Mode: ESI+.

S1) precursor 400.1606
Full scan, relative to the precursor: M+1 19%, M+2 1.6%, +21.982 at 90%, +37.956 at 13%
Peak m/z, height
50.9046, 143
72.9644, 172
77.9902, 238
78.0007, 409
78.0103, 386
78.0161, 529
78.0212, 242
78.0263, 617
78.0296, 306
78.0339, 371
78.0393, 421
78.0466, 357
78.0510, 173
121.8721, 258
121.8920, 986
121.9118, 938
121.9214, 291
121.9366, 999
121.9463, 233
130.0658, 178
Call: Unassigned. Retention time: 200 s.

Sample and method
Source: Mus musculus
Instrument: Thermo Q Exactive HF hybrid Orbitrap
Material: cultured cells
Treatment: DRP-104 (sirpiglenastat, DON pro-drug)
This injection: chromatography: HILIC; SeQuant ZIC- pHILIC (150 x 2.1mm, 5um)
Data set: Targeting Pancreatic Cancer Metabolic Dependencies through Glutamine Antagonism.
